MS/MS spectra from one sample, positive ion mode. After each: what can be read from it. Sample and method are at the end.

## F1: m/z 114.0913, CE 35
70.0659 53 C4H8N+ (loss of C2H4O)
72.9020 29
88.0761 100 C4H10NO+ (loss of C2H2)
103.0427 35
Result: Ion formula probably C6H12NO+. Confidence 0.72. RT 17.6 min.
Candidates for C6H11NO [M+H]+, with the chance of each: 2,4,5-trimethyl-2,5-dihydro-1,3-oxazole, CC1=NC(C)OC1C: 14%; other: 86%

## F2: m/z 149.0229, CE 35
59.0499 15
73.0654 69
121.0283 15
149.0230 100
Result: Ion formula C8H5O3+; adduct and structure open. This scan alone may not settle the call. RT 17.6 min.

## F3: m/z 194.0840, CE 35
71.0736 5
72.0813 58 C4H10N+ (loss of C3H6O3S)
83.0199 3
87.0446 8 C4H7O2+ (loss of C3H9NOS)
96.9641 4
123.0110 31 C3H7O3S+ (loss of C4H9N)
135.0442 11
141.0216 7
147.0806 10
194.0842 100 C7H16NO3S+ precursor
Result: Ion formula probably C7H16NO3S+. Confidence 0.77. RT 17.7 min.

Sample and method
Sample origin: Mus musculus
MS platform: Thermo Q Exactive Orbitrap
Preparation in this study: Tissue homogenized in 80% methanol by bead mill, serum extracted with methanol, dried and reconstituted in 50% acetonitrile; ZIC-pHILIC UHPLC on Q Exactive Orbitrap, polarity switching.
Sample: material: maternal serum; genotype: Akita diabetic dam; treatment: 13C-glucose infusion of dam for 3 hours; health: diabetic pregnancy (hyperglycemic); time: embryonic day 15
Title: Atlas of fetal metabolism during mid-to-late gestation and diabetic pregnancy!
